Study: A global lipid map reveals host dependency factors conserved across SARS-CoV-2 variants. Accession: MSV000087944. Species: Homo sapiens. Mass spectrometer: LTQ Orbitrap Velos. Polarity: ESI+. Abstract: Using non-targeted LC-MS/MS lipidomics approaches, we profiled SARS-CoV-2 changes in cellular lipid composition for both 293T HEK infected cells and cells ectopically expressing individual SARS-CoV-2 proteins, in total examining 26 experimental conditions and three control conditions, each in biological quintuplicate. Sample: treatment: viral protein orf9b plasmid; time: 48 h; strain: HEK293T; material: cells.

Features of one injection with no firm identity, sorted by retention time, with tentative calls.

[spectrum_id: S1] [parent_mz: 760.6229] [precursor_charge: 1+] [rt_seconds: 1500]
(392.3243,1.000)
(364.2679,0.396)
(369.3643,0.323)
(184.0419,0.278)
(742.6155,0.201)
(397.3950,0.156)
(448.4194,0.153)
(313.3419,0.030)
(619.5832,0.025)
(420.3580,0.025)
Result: Tentative composition C43H87NO7P+. This scan alone may not settle the call.

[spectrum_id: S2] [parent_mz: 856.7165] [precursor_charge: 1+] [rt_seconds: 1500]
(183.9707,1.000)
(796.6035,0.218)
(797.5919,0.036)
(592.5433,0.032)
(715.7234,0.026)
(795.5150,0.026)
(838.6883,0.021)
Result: Tentative composition C50H99NO7P+. This scan alone may not settle the call. Some main peaks are unassigned, so the spectrum may be mixed.

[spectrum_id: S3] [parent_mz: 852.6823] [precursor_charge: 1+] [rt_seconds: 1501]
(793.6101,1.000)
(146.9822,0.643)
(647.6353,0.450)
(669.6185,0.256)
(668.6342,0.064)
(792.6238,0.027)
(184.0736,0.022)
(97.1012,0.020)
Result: C48H96NNaO7P+; most likely C48H96NO7P as [M+Na]+. No structure assigned. Class: Glycerophospholipids. (p = 0.77)

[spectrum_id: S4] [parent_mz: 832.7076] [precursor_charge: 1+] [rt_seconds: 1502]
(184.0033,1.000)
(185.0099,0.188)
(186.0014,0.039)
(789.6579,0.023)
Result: Tentative composition C48H97NO7P+. The selected precursor is its M+2 isotope peak.

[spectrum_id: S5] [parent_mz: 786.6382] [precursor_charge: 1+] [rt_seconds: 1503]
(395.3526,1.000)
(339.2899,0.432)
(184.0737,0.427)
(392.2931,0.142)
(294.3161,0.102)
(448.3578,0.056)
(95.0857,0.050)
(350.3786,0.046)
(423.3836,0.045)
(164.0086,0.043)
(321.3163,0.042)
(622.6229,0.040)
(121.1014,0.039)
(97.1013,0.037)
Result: A weak lead: PE O-40:2, C45H88NO7P, [M+H]+. (p = 0.62)

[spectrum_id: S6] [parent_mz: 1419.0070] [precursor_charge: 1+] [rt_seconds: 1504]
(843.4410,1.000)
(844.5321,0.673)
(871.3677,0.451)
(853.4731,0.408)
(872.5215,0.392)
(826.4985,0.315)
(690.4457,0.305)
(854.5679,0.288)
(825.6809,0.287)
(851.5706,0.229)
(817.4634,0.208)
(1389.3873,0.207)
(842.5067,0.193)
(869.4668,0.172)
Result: Tentative composition C77H146NO17P2+. Some main peaks are unassigned, so the spectrum may be mixed.

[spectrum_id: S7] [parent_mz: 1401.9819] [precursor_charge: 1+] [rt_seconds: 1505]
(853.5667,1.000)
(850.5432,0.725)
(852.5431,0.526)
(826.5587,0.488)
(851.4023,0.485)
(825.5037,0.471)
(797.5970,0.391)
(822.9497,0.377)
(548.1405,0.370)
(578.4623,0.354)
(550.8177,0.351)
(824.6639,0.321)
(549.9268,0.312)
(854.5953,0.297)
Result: Tentative composition C77H143O17P2+. Another ion of the same compound would help confirm this. Some main peaks are unassigned, so the spectrum may be mixed.

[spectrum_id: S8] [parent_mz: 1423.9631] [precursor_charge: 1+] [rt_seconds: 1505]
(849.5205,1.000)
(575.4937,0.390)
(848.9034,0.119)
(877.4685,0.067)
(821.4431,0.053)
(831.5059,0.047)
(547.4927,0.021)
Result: Tentative composition C77H142NaO17P2+. This scan alone may not settle the call. Some main peaks are unassigned, so the spectrum may be mixed.

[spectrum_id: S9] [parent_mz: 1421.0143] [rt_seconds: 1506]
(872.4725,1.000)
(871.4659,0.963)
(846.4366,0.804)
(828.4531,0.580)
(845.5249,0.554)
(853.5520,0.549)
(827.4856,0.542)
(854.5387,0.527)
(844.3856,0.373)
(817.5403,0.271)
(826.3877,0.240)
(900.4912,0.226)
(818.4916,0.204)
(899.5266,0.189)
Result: Tentative composition C77H146NO17P2+. The selected precursor is its M+2 isotope peak.

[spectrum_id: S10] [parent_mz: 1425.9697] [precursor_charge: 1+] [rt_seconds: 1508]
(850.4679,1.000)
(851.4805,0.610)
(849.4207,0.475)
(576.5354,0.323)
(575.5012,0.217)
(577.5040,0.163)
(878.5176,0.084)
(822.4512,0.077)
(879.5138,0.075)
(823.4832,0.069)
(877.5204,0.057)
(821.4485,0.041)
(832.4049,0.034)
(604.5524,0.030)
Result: Tentative composition C77H142NaO17P2+. The selected precursor is its M+2 isotope peak.

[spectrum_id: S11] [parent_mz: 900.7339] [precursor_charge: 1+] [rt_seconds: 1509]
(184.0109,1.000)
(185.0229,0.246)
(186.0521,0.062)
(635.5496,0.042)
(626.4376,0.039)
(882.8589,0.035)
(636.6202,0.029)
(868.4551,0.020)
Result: Tentative composition C52H101NO8P+. The selected precursor is its M+2 isotope peak.

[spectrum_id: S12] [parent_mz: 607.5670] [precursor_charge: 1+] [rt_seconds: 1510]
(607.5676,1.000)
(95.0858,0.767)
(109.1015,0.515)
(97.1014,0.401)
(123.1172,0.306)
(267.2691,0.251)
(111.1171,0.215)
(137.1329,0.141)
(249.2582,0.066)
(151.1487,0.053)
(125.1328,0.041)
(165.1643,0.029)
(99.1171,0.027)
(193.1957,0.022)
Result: Assigned ions: 109.1015 C8H13+, 95.0858 C7H11+. Composition C39H75O4+; not identified further. Class: Glycerolipids. (p = 1.00)

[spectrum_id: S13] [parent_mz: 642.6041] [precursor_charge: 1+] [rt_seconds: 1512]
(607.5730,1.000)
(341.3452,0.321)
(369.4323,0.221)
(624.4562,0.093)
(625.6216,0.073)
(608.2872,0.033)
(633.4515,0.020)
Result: Composition C39H80NO5+; not identified further.

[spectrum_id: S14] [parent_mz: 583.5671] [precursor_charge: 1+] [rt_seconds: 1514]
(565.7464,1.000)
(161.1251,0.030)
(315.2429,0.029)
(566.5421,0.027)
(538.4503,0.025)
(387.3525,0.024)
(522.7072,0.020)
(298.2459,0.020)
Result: Composition C37H75O4+; not identified further. This scan alone may not settle the call. Some main peaks are unassigned, so the spectrum may be mixed.

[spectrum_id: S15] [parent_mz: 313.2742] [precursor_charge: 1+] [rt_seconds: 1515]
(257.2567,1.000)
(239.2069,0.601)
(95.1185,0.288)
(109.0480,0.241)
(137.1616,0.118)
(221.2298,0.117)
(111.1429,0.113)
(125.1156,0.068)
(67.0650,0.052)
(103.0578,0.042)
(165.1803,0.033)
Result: Tentative composition C19H37O3+. This scan alone may not settle the call. Some main peaks are unassigned, so the spectrum may be mixed.

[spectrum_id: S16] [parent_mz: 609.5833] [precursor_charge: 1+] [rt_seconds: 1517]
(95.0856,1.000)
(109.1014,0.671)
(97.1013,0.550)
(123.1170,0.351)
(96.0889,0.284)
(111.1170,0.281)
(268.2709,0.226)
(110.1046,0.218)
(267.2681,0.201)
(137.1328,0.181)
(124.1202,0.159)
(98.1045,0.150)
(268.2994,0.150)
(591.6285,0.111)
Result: Tentative composition C39H77O4+. (p = 0.63)

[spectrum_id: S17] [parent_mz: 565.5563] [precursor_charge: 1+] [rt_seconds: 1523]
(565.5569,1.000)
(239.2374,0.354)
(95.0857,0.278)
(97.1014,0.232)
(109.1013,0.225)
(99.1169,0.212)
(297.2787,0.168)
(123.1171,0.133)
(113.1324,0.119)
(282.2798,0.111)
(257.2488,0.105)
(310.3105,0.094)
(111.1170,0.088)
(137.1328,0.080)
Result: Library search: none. Formula candidates: C37H73O3+ 0.79. If right, neutral C37H72O3, [M+H]+. Assuming C37H73O3+: main product ions: 297.2787 C19H37O2+, 239.2374 C16H31O+, 109.1013 C8H13+, 99.1169 C7H15+, 97.1014 C7H13+, 95.0857 C7H11+.

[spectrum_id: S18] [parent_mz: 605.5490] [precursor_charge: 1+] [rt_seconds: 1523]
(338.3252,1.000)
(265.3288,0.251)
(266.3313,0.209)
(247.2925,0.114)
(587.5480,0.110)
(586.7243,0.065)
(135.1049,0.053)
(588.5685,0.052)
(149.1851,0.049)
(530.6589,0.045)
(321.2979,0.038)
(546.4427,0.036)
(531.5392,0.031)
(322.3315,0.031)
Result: Tentative composition C37H74NaO4+. Another ion of the same compound would help confirm this.

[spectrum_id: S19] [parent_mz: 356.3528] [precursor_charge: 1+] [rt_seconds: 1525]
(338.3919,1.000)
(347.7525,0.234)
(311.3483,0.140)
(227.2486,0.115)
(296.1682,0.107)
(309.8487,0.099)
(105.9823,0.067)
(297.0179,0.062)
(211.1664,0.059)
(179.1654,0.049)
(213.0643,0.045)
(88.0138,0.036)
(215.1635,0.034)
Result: Tentative composition C22H46NO2+. Some main peaks are unassigned, so the spectrum may be mixed.

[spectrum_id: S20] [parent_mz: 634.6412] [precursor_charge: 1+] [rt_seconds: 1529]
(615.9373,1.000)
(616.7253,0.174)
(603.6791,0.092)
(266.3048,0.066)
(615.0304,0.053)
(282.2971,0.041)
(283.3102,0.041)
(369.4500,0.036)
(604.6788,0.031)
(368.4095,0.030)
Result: Reads as inorganic or metal-containing ion. This scan alone may not settle the call. (p = 0.78)

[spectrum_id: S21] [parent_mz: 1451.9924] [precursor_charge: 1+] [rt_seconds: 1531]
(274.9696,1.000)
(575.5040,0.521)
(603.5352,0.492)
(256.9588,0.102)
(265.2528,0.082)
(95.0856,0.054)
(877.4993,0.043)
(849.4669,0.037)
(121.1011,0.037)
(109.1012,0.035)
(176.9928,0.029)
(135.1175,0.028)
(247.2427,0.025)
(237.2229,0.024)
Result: Assigned ions: 274.9696 C3H10NaO9P2+, 265.2528 C18H33O+, 256.9588 C3H8NaO8P2+, 95.0856 C7H11+. C79H146NaO17P2+; most likely C79H146O17P2 as [M+Na]+. No structure assigned. Class: Glycerophospholipids. (p = 0.79)

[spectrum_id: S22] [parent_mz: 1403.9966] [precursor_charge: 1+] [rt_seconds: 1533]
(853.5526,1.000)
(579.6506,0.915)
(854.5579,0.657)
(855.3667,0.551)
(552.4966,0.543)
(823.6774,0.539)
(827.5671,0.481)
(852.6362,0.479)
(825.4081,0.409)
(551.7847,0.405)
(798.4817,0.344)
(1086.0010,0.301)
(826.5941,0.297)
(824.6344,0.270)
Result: Tentative composition C77H145O17P2+. Another ion of the same compound would help confirm this. Some main peaks are unassigned, so the spectrum may be mixed.

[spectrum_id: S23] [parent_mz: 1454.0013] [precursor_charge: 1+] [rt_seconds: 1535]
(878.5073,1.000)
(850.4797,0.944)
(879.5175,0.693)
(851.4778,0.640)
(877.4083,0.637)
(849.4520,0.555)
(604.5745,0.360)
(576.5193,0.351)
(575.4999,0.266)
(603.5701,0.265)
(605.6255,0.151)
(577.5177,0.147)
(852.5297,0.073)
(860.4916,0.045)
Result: Tentative composition C79H146NaO17P2+. The selected precursor is its M+2 isotope peak.

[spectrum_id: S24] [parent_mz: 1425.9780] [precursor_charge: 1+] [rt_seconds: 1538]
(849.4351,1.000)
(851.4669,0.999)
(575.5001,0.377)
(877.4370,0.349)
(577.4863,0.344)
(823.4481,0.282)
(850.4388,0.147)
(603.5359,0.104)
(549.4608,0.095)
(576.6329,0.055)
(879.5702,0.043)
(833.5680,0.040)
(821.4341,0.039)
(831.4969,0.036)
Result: Tentative composition C77H144NaO17P2+. This scan alone may not settle the call. Some main peaks are unassigned, so the spectrum may be mixed.

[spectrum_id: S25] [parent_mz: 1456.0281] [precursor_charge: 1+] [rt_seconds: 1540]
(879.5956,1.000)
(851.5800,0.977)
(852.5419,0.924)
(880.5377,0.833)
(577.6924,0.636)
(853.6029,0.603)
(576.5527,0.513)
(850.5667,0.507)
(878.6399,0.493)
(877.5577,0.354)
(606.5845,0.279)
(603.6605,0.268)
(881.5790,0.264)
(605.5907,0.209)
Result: Tentative composition C81H149O17P2+. Another ion of the same compound would help confirm this. Some main peaks are unassigned, so the spectrum may be mixed.

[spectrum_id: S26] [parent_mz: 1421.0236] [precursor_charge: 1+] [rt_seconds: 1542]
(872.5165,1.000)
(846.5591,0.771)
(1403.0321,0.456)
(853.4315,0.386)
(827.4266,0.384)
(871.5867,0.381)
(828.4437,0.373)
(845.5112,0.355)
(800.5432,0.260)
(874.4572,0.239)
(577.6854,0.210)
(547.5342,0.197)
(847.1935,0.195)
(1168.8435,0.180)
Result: Tentative composition C77H148NO17P2+. Some main peaks are unassigned, so the spectrum may be mixed.

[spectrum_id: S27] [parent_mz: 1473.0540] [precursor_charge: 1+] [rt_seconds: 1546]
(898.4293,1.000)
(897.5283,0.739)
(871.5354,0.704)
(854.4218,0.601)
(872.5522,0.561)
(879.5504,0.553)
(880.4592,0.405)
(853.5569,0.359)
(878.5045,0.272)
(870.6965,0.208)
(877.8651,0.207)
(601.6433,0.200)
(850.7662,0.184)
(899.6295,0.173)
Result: Tentative composition C81H152NO17P2+. This scan alone may not settle the call. Some main peaks are unassigned, so the spectrum may be mixed.

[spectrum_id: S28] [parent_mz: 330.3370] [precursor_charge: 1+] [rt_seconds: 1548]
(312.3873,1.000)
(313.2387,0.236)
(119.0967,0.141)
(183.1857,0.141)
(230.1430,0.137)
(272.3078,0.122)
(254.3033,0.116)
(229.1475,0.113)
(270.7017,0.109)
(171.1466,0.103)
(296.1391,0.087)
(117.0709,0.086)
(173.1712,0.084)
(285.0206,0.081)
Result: Tentative composition C20H44NO2+. Some main peaks are unassigned, so the spectrum may be mixed.

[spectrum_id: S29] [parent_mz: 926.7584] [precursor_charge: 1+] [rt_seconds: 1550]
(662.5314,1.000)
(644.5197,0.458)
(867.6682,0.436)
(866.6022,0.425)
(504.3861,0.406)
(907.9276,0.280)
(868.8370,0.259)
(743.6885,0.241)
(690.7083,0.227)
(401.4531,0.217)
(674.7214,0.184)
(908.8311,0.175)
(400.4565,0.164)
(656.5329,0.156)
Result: Tentative composition C54H105NO8P+. Another ion of the same compound would help confirm this.
